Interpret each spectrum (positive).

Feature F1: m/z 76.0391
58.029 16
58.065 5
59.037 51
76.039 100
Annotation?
C2H6NO2+; most likely C2H5NO2 as [M+H]+. No structure assigned. A better scan would help confirm this. Retention 5.4 min.
Structure candidates for C2H5NO2 [M+H]+, most likely first: aci-nitroethane, CC=[N+]([O-])O: 0.19; Acetohydroxamic acid, CC(=O)NO: 0.10; N-hydroxy-N-methylformamide, CN(O)C=O: 0.04; N-methoxymethanimine oxide, C=[N+]([O-])OC: 0.03; not listed: 0.64
Peak assignments: 58.029 C2H4NO+ (H2O lost); 76.039 C2H6NO2+ (precursor)

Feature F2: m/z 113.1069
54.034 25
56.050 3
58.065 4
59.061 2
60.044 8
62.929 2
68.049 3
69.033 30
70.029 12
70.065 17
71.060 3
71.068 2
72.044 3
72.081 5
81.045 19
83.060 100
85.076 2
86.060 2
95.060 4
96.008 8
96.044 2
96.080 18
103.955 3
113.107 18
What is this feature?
C6H13N2+; most likely C6H12N2 as [M+H]+. No structure assigned. Retention 5.4 min.
Peak assignments: 54.034 C3H4N+ (C3H9N lost); 70.065 C4H8N+ (C2H5N lost); 72.081 C4H10N+ (C2H3N lost); 83.060 C4H7N2+ (C2H6 lost); 96.080 C6H10N+ (NH3 lost); 113.107 C6H13N2+ (precursor)

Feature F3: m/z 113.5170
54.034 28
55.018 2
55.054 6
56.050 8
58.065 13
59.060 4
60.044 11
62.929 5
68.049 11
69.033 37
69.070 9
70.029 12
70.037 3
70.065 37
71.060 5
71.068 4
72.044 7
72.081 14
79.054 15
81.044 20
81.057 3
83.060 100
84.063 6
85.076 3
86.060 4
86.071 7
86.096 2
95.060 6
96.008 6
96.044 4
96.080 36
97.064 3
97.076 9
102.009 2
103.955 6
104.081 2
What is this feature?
Not annotated. Retention 5.4 min.

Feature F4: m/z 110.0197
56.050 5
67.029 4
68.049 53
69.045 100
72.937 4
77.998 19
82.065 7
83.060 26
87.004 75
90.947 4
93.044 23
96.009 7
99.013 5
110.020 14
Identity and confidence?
No confident match or formula. Retention 5.6 min.

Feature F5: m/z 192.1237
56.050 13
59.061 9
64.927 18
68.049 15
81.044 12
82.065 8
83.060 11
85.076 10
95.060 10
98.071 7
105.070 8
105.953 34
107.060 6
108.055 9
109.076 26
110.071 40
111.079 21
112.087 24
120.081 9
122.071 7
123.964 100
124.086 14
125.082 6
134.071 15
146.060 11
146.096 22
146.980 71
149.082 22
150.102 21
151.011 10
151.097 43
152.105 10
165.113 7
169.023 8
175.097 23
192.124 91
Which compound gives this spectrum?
Ion formula probably C9H14N5+. Retention 5.3 min.
Peak assignments: 56.050 C3H6N+ (C6H8N4 lost); 59.061 C2H7N2+ (C7H7N3 lost); 68.049 C4H6N+ (C5H8N4 lost); 81.044 C4H5N2+ (C5H9N3 lost); 82.065 C5H8N+ (C4H6N4 lost); 83.060 C4H7N2+ (C5H7N3 lost); 85.076 C4H9N2+ (C5H5N3 lost); 95.060 C5H7N2+ (C4H7N3 lost); 98.071 C4H8N3+ (C5H6N2 lost); 107.060 C6H7N2+ (C3H7N3 lost); 108.055 C5H6N3+ (C4H8N2 lost); 109.076 C6H9N2+ (C3H5N3 lost); 110.071 C5H8N3+ (C4H6N2 lost); 112.087 C5H10N3+ (C4H4N2 lost); 122.071 C6H8N3+ (C3H6N2 lost); 124.086 C6H10N3+ (C3H4N2 lost); 125.082 C5H9N4+ (C4H5N lost); 134.071 C7H8N3+ (C2H6N2 lost); 149.082 C7H9N4+ (C2H5N lost); 150.102 C8H12N3+ (CH2N2 lost); 151.097 C7H11N4+ (C2H3N lost); 152.105 C7H12N4+•; 165.113 C8H13N4+ (HCN lost); 175.097 C9H11N4+ (NH3 lost); 192.124 C9H14N5+ (precursor)

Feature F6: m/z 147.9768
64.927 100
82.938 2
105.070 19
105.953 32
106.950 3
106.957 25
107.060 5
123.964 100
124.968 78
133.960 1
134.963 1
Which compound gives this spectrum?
Reads as inorganic or metal-containing ion. Retention 5.6 min.

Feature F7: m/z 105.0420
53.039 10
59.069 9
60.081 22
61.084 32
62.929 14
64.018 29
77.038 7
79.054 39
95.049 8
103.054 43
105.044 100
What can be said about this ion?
Composition C4H6N2Na+; not identified further. This ion alone may not settle the call. Retention 5.5 min.

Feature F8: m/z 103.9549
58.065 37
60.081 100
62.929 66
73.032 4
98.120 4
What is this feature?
Not annotated. Retention 5.6 min.

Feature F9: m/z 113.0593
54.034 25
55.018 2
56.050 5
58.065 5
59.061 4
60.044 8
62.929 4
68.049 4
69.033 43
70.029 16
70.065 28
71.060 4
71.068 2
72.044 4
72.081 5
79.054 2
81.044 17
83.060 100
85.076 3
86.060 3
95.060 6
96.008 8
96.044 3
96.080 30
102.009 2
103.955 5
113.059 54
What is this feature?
Fragments with one fitting formula: 83.060 C4H7N2+, 81.044 C4H5N2+, 70.029 C3H4NO+, 69.033 C4H5O+, 54.034 C3H4N+. Retention 5.5 min.

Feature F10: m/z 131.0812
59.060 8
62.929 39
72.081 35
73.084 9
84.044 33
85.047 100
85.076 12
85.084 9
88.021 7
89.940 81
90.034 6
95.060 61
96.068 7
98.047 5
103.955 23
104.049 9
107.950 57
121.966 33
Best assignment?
Ion formula probably C5H11N2O2+. Retention 5.4 min.

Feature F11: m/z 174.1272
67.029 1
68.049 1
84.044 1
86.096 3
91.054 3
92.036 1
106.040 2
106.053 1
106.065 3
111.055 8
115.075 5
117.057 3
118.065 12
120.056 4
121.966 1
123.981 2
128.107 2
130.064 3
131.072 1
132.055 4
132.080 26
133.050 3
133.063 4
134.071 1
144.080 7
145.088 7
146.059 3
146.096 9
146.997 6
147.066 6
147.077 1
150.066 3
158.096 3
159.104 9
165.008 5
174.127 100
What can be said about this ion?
[M+H]+ of C12H15N; best candidate, uncertain: 2,2,4-Trimethyl-1,2-dihydroquinoline, CC1=CC(C)(C)Nc2ccccc21. Retention 5.4 min.
Structure candidates for C12H15N [M+H]+, most likely first: 2,2,4-Trimethyl-1,2-dihydroquinoline, CC1=CC(C)(C)Nc2ccccc21: 0.56; 3,5-dimethyl-2,5-dihydro-1H-1-benzazepine, CC1=CC(C)c2ccccc2NC1: 0.03; not listed: 0.41
Peak assignments: 68.049 C4H6N+ (C8H10 lost); 86.096 C5H12N+ (C7H4 lost); 91.054 C7H7+ (C5H9N lost); 106.065 C7H8N+ (C5H8 lost); 118.065 C8H8N+ (C4H8 lost); 130.064 C9H8N+ (C3H8 lost); 132.080 C9H10N+ (C3H6 lost); 144.080 C10H10N+ (C2H6 lost); 145.088 C10H11N+•; 146.096 C10H12N+ (C2H4 lost); 158.096 C11H12N+ (CH4 lost); 159.104 C11H13N+•; 174.127 C12H16N+ (precursor)

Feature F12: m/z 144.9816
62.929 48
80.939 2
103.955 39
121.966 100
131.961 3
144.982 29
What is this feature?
Reads as inorganic or metal-containing ion. Retention 5.4 min.

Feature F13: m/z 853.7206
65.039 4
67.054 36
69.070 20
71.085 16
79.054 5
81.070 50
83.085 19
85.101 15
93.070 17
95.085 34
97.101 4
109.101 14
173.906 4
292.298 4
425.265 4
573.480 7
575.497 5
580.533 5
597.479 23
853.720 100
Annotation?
C53H98NaO6+; most likely C53H98O6 as [M+Na]+. No structure assigned. Class: Glycerolipids. Retention 5.3 min.
Peak assignments: 65.039 C5H5+; 67.054 C5H7+; 69.070 C5H9+; 71.085 C5H11+; 79.054 C6H7+; 81.070 C6H9+; 83.085 C6H11+; 85.101 C6H13+; 93.070 C7H9+; 95.085 C7H11+; 97.101 C7H13+; 109.101 C8H13+; 853.720 C53H98NaO6+ (precursor)

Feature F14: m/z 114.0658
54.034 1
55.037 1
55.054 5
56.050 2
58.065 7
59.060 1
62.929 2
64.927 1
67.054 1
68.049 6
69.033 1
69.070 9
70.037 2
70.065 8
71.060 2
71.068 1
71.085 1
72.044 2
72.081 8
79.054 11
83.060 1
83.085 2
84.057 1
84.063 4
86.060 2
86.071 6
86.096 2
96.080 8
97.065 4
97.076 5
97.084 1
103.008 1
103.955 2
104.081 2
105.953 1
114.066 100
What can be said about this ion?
Composition C4H8N3O+; not identified further. Retention 5.5 min.

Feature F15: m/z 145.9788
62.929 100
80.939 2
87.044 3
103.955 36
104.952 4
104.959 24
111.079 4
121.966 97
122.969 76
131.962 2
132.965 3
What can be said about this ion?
Reads as inorganic or metal-containing ion. Retention 5.5 min.

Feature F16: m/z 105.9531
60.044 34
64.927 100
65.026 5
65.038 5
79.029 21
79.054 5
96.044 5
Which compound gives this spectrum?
No annotation. Retention 5.4 min.

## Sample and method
Instrument: Q Exactive
Sample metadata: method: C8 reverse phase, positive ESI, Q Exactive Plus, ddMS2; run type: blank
Study: Mice GIMap Stomach Positive
